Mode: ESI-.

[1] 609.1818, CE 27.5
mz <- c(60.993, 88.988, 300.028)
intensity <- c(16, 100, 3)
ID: Best ion formula, uncertain: C28H33O15-. (p = 0.75).
Assigned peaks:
- 88.988 = C2HO4-
- 60.993 = CHO3-

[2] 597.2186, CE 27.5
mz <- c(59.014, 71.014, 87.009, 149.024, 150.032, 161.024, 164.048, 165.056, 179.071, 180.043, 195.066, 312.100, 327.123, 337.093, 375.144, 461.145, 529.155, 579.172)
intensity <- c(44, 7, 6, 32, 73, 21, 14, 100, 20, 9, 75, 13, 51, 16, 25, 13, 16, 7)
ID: Tentatively Citrusin A, COc1cc(C=CCO)ccc1OC(CO)C(O)c1ccc(OC2OC(CO)C(O)C(O)C2O)c(OC)c1 or a related isomer (C26H34O12, [M+CH3COO]-). Likely class: Lignan glycosides. (p = 0.51).
Ranked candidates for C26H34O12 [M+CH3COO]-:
- Citrusin A, COc1cc(C=CCO)ccc1OC(CO)C(O)c1ccc(OC2OC(CO)C(O)C(O)C2O)c(OC)c1: 0.51
- COc1ccc(C=CCO)cc1OC(CO)C(O)c1ccc(OC2OC(CO)C(O)C(O)C2O)c(OC)c1: 0.08
- COc1cc(C(O)C(CO)Oc2ccc(C=CCOC3OC(CO)C(O)C(O)C3O)cc2OC)ccc1O: 0.03
- not listed: 0.38
Assigned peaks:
- 461.145 = C23H25O10- (loss of C5H12O4)
- 337.093 = C16H17O8-
- 312.100 = C18H16O5-•
- 195.066 = C10H11O4-
- 179.071 = C10H11O3-
- 165.056 = C9H9O3-
- 164.048 = C9H8O3-•
- 161.024 = C9H5O3-
- 150.032 = C8H6O3-•
- 149.024 = C8H5O3-
- 87.009 = C3H3O3-
- 71.014 = C3H3O2-
- 59.014 = C2H3O2-

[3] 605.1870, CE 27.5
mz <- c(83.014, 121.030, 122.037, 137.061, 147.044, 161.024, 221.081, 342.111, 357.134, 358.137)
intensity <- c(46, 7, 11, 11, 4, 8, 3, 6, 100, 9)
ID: Best ion formula, uncertain: C29H33O14-.

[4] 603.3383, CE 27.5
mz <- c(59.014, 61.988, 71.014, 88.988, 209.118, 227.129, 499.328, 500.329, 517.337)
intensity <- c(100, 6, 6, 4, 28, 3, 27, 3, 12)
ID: Small ions: 71.014 C3H3O2-, 59.014 C2H3O2-. Formula: undetermined. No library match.

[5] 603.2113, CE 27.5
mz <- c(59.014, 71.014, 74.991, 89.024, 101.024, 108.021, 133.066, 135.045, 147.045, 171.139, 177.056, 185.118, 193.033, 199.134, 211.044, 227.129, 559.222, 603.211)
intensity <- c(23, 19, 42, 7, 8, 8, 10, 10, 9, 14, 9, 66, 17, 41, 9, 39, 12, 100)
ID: Mass differences fit CO2 to 559.222. Small ions: 101.024 C4H5O3-, 89.024 C3H5O3-, 71.014 C3H3O2-, 59.014 C2H3O2-. Ranked ion formulas (unconfirmed): C27H39O13S- 0.09. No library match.

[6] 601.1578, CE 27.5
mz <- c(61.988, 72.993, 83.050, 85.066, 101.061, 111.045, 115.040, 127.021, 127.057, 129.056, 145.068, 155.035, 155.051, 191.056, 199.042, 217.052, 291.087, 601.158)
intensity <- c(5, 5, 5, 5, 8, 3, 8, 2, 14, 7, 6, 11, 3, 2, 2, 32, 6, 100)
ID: Small ions: 129.056 C6H9O3-, 115.040 C5H7O3-, 111.045 C6H7O2-, 101.061 C5H9O2-, 85.066 C5H9O-, 83.050 C5H7O-, 72.993 C2HO3-. Formula: undetermined. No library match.

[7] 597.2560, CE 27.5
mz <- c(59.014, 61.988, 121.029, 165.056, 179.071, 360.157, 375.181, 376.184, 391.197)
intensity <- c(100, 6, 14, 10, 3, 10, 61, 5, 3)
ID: C29H41O13-; most likely C27H38O11 as [M+CH3COO]-. No structure assigned. (p = 0.88).
Ranked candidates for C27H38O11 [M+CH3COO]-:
- COc1ccc(CC(CO)C(CO)Cc2ccc(OC3OC(CO)C(O)C(O)C3O)c(OC)c2)cc1OC: 0.10
- not listed: 0.90
Assigned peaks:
- 165.056 = C9H9O3-
- 121.029 = C7H5O2-
- 59.014 = C2H3O2-

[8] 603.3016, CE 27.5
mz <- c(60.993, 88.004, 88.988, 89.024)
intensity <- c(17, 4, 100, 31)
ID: Small ions: 89.024 C3H5O3-. Ranked ion formulas (unconfirmed): C34H43N4O4S- 0.32. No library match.

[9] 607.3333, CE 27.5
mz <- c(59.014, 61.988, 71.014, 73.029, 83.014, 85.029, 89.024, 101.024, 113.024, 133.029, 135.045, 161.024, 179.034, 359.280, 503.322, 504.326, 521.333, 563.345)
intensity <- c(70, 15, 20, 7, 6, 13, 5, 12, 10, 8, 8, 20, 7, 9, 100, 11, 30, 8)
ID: Ion formula C29H51O13-; adduct and structure open. (p = 0.95).
Assigned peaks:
- 563.345 = C28H51O11- (loss of CO2)
- 521.333 = C26H49O10- (loss of C3H2O3)
- 359.280 = C20H39O5-
- 179.034 = C9H7O4-
- 161.024 = C9H5O3-
- 135.045 = C8H7O2-
- 133.029 = C8H5O2-
- 113.024 = C5H5O3-
- 101.024 = C4H5O3-
- 89.024 = C3H5O3-
- 85.029 = C4H5O2-
- 83.014 = C4H3O2-
- 73.029 = C3H5O2-
- 71.014 = C3H3O2-
- 59.014 = C2H3O2-

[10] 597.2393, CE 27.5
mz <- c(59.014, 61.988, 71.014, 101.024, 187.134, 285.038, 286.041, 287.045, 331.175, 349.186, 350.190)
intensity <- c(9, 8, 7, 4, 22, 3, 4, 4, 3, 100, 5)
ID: Ion formula C25H41O16-; adduct and structure open.

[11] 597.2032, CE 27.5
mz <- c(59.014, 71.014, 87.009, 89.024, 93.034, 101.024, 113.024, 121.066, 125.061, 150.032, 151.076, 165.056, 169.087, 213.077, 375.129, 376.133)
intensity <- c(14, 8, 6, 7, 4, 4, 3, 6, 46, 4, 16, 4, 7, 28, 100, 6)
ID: Ion formula C24H37O17-; adduct and structure open. Likely class: Prenol lipids. (p = 0.99).
Assigned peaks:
- 213.077 = C10H13O5-
- 169.087 = C9H13O3-
- 151.076 = C9H11O2-
- 125.061 = C7H9O2-
- 121.066 = C8H9O-
- 93.034 = C6H5O-
- 89.024 = C3H5O3-
- 87.009 = C3H3O3-
- 71.014 = C3H3O2-
- 59.014 = C2H3O2-

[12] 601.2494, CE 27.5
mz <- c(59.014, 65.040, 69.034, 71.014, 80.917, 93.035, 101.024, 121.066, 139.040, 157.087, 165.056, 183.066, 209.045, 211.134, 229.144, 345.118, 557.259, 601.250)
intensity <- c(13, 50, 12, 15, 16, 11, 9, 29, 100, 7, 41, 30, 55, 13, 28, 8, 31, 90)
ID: Small ions: 139.040 C7H7O3-, 121.066 C8H9O-, 101.024 C4H5O3-, 93.035 C6H5O-, 71.014 C3H3O2-, 69.034 C4H5O-, 65.040 C5H5-, 59.014 C2H3O2-. Ranked ion formulas (unconfirmed): C33H37N4O5S- 0.09. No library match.

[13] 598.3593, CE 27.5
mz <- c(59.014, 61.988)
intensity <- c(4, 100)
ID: Best ion formula, uncertain: C31H52NO10-. (p = 0.89).
Assigned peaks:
- 59.014 = C2H3O2-

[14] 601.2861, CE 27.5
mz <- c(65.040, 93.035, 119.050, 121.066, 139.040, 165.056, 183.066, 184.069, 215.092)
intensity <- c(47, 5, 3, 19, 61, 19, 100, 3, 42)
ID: Ranked ion formulas (unconfirmed): C29H45O13- 0.88. Assuming C29H45O13-: peaks explained: 215.092 C10H15O5-, 183.066 C9H11O4-, 165.056 C9H9O3-, 139.040 C7H7O3-, 121.066 C8H9O-, 93.035 C6H5O-, 65.040 C5H5-. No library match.

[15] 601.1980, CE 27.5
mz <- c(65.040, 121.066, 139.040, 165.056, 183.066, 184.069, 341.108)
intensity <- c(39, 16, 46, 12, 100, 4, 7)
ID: Best ion formula, uncertain: C23H37O18-. (p = 0.79).
Assigned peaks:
- 183.066 = C9H11O4-
- 165.056 = C9H9O3-
- 139.040 = C7H7O3-
- 121.066 = C8H9O-
- 65.040 = C5H5-

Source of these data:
Source given for the study: Forsythia viridissima
Instrument: Q Exactive
Study: Reference metabolome of Forsythia viridissima, several tissues, redundant spectra removed
